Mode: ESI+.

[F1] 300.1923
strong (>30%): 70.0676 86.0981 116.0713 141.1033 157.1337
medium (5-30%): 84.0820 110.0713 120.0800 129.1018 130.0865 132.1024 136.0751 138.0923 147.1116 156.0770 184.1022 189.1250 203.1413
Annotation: C14H26N3O4+; most likely C14H25N3O4 as [M+H]+. No structure assigned. RT = 182 s.
Peak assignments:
- 189.1250: C8H17N2O3+
- 157.1337: C8H17N2O+
- 156.0770: C6H10N3O2+
- 141.1033: C7H13N2O+
- 138.0923: C8H12NO+
- 132.1024: C6H14NO2+
- 130.0865: C6H12NO2+
- 129.1018: C6H13N2O+
- 116.0713: C5H10NO2+
- 110.0713: C5H8N3+
- 84.0820: C5H10N+
Possible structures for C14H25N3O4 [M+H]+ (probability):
- 0.08 Leu-Ala-Pro, CC(C)CC(N)C(=O)NC(C)C(=O)N1CCCC1C(=O)O
- 0.03 Ala-Ile-Pro, CCC(C)C(NC(=O)C(C)N)C(=O)N1CCCC1C(=O)O
- 0.89 something else

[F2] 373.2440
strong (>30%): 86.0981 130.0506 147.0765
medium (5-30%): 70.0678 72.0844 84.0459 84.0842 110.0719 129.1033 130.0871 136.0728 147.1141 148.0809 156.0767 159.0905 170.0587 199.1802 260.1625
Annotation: Composition C17H33N4O5+; not identified further. RT = 170 s.
Peak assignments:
- 199.1802: C11H23N2O+
- 156.0767: C6H10N3O2+
- 147.1141: C6H15N2O2+
- 147.0765: C5H11N2O3+
- 136.0728: C3H10N3O3+
- 130.0871: C6H12NO2+
- 130.0506: C5H8NO3+
- 129.1033: C6H13N2O+
- 110.0719: C5H8N3+

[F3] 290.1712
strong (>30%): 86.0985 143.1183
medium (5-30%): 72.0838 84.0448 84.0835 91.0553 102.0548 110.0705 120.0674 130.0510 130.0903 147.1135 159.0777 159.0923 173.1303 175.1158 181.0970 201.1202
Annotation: Ion formula probably C12H24N3O5+. This scan alone may not settle the call. Much of the strong signal is not assigned to this ion. RT = 136 s

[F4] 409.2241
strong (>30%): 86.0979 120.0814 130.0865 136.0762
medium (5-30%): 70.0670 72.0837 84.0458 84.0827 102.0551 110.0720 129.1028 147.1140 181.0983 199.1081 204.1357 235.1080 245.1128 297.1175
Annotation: Fragments with one fitting formula: 129.1028 C6H13N2O+, 102.0551 C4H8NO2+. RT = 165 s

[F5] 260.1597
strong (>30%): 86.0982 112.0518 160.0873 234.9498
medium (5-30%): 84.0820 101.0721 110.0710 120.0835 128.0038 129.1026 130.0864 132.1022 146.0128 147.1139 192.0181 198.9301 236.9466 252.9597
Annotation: Fragments with one fitting formula: 110.0710 C5H8N3+, 101.0721 C4H9N2O+. RT = 146 s

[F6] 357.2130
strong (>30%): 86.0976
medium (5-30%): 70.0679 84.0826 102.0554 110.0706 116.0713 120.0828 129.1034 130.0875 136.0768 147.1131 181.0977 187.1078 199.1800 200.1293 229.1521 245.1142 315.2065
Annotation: Ion formula probably C16H29N4O5+. This ion alone may not settle the call. RT = 171 s.
Peak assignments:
- 245.1142: C10H17N2O5+
- 200.1293: C10H18NO3+
- 187.1078: C8H15N2O3+
- 181.0977: C9H13N2O2+
- 147.1131: C6H15N2O2+
- 136.0768: C8H10NO+
- 130.0875: C6H12NO2+
- 129.1034: C6H13N2O+
- 116.0713: C5H10NO2+
- 102.0554: C4H8NO2+
- 86.0976: C5H12N+

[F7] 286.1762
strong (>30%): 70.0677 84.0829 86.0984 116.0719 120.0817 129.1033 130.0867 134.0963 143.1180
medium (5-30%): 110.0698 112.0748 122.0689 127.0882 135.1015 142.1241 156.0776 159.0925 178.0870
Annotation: Fragments with one fitting formula: 134.0963 C9H12N+, 129.1033 C6H13N2O+, 116.0719 C5H10NO2+. RT = 180 s

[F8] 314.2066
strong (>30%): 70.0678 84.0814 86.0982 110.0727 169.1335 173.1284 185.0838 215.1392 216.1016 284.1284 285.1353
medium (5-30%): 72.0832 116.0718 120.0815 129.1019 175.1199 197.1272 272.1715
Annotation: Ion formula probably C15H28N3O4+. This ion alone may not settle the call. RT = 176 s

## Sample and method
Sample origin: Mus musculus
Mass spectrometer: maXis
Preparation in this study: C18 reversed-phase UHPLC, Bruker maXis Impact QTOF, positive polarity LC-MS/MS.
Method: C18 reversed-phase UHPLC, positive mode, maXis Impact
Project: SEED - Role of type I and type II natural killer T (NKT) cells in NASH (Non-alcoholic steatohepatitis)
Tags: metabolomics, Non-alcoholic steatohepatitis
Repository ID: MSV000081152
